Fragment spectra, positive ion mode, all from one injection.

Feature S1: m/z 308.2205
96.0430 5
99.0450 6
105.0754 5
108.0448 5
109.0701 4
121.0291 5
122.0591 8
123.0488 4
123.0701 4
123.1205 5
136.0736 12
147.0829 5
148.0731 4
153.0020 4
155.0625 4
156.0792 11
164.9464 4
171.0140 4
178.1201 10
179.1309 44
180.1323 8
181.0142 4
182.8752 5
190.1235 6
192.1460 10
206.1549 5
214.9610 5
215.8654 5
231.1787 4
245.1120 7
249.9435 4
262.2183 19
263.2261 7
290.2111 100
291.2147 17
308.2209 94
Mass differences fit H2O to 290.2111. Tentative composition C18H30NO3+. A better scan would help confirm this. Confidence 0.77. Observed at 4.2 min.
Chance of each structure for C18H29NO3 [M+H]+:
- 1-hydroxy-12-(5-hydroxy-6-methylpyridin-2-yl)dodecan-6-one, Cc1nc(CCCCCCC(=O)CCCCCO)ccc1O (0.11)
- O=C(O)CC1(CN2CC3(CCCCC3)CC2=O)CCCCC1 (0.10)
- none of these (0.79)

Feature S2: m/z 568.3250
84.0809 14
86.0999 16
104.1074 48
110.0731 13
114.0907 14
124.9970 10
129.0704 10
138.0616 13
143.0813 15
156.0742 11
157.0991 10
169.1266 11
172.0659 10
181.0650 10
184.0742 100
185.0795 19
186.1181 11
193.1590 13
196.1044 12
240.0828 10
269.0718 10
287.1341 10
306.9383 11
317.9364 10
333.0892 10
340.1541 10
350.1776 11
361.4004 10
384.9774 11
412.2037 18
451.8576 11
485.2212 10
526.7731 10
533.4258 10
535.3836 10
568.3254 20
Fragments with one fitting formula: 104.1074 C5H14NO+, 84.0809 C5H10N+. Formula: undetermined. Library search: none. Observed at 4.3 min.

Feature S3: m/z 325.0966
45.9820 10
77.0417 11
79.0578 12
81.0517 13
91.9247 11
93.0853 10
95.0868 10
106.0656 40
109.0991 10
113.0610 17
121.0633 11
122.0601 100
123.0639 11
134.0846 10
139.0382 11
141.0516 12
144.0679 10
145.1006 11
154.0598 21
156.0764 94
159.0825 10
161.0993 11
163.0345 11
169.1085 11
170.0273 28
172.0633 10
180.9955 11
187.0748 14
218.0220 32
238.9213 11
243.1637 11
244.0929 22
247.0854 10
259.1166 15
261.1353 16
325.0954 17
Main product ions: 218.0220 C6H8N3O4S+, 170.0273 C7H8NO2S+, 156.0764 C6H10N3O2+, 154.0598 C6H8N3O2+, 122.0601 C7H8NO+, 106.0656 C7H8N+. Likely formula C13H16N4O4S ([M+H]+, ion C13H17N4O4S+). Confidence 0.80. Observed at 4.5 min.

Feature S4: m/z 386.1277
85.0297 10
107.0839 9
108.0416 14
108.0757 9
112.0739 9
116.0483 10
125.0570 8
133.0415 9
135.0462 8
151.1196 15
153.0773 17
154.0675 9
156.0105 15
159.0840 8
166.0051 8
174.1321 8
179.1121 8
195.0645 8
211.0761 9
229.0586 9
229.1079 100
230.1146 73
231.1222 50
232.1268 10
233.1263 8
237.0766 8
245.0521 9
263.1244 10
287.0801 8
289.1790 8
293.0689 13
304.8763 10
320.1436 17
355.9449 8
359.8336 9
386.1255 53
Tentative composition C18H20N5O3S+. Confidence 0.56. Observed at 4.8 min.

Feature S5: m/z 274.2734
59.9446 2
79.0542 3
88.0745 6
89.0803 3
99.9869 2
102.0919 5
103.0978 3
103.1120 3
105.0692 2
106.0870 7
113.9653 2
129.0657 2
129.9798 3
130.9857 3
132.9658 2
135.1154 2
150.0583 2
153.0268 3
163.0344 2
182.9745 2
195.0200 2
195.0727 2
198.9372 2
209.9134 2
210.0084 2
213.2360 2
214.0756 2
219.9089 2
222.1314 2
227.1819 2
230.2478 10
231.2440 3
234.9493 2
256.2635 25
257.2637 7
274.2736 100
Mass differences fit H2O to 256.2635. Fragment formulas: 256.2635 C16H34NO+, 230.2478 C14H32NO+. Tentative composition C16H36NO2+. Confidence 0.84. Observed at 5.3 min.
Chance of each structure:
- Palmitic acid, CCCCCCCCCCCCCCCC(=O)O as [M+NH4]+ (0.28)
- Lauryldiethanolamine, CCCCCCCCCCCCN(CCO)CCO as [M+H]+ (0.12)
- none of these (0.60)

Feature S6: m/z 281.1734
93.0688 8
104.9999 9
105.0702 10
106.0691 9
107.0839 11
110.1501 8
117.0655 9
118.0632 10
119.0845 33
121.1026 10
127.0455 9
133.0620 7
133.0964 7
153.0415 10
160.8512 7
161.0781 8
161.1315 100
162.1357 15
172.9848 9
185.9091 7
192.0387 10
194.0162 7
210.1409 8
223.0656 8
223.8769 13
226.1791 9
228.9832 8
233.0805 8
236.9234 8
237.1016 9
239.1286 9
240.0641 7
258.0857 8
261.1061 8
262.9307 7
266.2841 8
Fragments: 161.1315 C12H17+, 119.0845 C9H11+. Tentative composition C16H25O4+. Confidence 0.84. Observed at 5.5 min.
Chance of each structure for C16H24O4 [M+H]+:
- CC1CCCC=CC2CC(O)CC2C(O)C=CC(=O)O1 (0.17)
- 4-epi-8alpha-hydroxy-15-epi-brefeldin C, CC1CCCC=CC2C(O)CCC2C(O)C=CC(=O)O1 (0.05)
- none of these (0.78)

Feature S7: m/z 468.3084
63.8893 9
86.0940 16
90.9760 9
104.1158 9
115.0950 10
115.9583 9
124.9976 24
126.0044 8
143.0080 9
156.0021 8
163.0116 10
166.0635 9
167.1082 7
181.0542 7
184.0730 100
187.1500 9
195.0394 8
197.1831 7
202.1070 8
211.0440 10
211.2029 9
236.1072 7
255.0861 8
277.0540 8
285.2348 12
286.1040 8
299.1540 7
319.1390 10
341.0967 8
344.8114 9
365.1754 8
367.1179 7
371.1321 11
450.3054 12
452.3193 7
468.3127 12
Peaks explained: 286.1040 C9H21NO7P+, 195.0394 C6H12O5P+, 187.1500 C14H19+, 184.0730 C5H15NO4P+. Tentative composition C22H47NO7P+. Confidence 0.76. Observed at 6.0 min.

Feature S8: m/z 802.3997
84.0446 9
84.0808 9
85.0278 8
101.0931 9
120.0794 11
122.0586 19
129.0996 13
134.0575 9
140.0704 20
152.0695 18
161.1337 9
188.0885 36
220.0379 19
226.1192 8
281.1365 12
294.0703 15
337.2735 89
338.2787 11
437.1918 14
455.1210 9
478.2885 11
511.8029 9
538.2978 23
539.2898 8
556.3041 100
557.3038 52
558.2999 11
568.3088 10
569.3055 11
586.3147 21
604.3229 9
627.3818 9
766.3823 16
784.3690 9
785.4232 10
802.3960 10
Mass differences fit 2 H2O to 766.3823, C12H20O10 to 478.2885. Fragments with one fitting formula: 84.0808 C5H10N+. Formula: undetermined. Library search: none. Observed at 6.0 min.

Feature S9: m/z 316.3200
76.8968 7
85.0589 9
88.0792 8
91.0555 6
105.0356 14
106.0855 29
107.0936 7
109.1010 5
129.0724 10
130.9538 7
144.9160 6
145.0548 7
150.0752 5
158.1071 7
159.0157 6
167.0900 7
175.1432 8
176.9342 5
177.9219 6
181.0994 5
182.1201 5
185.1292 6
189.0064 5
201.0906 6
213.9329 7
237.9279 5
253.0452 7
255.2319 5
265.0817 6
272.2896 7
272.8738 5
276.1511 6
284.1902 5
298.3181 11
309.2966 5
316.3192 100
Tentative composition C19H42NO2+. A better scan would help confirm this. Observed at 6.1 min.

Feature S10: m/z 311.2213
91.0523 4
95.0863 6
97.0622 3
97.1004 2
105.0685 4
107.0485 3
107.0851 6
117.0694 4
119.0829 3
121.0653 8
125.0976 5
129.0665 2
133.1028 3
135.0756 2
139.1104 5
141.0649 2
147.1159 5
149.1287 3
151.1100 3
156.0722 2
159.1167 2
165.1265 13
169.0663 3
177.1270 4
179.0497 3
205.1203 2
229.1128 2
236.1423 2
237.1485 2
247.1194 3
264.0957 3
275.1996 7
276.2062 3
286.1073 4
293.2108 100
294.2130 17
Mass differences fit H2O to 293.2108. Main product ions: 293.2108 C18H29O3+, 275.1996 C18H27O2+, 165.1265 C11H17O+, 121.0653 C8H9O+, 107.0851 C8H11+, 95.0863 C7H11+. Likely formula C18H30O4 ([M+H]+, ion C18H31O4+). Confidence 0.88. Observed at 6.1 min.

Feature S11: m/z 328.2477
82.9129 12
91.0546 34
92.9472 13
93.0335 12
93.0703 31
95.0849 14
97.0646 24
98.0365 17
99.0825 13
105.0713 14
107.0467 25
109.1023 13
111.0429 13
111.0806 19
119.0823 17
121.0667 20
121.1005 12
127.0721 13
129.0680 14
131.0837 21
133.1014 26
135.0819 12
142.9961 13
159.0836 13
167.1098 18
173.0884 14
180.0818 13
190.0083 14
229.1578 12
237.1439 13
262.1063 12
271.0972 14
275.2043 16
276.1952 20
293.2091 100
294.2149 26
Mass differences fit H2O + NH3 to 293.2091. Main product ions: 293.2091 C18H29O3+, 133.1014 C10H13+, 93.0703 C7H9+, 91.0546 C7H7+. Tentative composition C18H34NO4+. Confidence 0.80. Observed at 6.2 min.

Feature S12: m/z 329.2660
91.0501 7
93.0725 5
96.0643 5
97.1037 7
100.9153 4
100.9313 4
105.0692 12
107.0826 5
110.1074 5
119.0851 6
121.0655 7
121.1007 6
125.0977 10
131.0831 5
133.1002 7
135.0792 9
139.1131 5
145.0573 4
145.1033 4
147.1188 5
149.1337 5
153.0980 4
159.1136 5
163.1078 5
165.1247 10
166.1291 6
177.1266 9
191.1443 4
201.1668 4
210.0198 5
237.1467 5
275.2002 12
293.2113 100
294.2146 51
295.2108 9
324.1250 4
Tentative composition C19H37O4+. This spectrum alone may not be enough to confirm it. Much of the strong signal is not assigned to this ion. Observed at 6.3 min.

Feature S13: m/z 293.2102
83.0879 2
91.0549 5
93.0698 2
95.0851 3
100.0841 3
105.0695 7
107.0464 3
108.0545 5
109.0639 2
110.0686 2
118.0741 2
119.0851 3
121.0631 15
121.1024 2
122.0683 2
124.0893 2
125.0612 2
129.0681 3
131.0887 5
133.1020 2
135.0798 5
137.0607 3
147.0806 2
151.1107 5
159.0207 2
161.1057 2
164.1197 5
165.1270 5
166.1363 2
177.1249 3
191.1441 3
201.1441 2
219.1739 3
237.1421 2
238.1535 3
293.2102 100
Fragments: 165.1270 C11H17O+, 151.1107 C10H15O+, 121.0631 C8H9O+, 105.0695 C8H9+. Tentative composition C18H29O3+. Confidence 0.79. Observed at 6.4 min.

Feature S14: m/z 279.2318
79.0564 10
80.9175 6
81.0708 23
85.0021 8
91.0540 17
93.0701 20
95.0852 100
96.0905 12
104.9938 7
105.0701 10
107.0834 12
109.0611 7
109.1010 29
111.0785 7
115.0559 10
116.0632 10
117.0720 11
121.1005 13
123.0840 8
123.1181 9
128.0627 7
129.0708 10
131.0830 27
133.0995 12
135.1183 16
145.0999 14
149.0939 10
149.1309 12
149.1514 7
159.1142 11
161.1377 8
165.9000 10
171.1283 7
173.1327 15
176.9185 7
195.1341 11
Main product ions: 109.1010 C8H13+, 95.0852 C7H11+, 81.0708 C6H9+. Probably FA 18:3, C18H30O2, as [M+H]+. Confidence 0.77. Observed at 6.6 min.

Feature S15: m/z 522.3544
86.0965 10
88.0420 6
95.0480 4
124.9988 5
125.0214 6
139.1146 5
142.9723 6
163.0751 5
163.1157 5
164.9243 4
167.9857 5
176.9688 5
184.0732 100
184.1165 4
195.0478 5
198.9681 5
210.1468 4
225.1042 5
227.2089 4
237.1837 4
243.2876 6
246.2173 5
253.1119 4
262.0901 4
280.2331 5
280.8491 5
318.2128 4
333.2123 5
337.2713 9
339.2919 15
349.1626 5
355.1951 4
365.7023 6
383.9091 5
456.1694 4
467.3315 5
Peaks explained: 337.2713 C21H37O3+, 184.0732 C5H15NO4P+, 142.9723 CH4O6P+, 125.0214 C6H5O3+, 124.9988 C2H6O4P+, 86.0965 C5H12N+. Tentative composition C26H53NO7P+. Likely class: Glycerophospholipids. Confidence 0.79. Observed at 6.6 min.

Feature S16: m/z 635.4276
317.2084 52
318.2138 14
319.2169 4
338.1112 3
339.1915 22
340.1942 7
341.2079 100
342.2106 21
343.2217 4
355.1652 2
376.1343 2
Formula: undetermined. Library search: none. Observed at 6.8 min.

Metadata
Organism: Homo sapiens
Instrument: maXis
Sample: material: breast milk; extract: 80% methanol; method: C18 RP-UHPLC, positive mode, maXis Impact
Project: Breast Milk metabolomics - Solvent Screen - take 2
Keywords: human samples, breast milk
Accession: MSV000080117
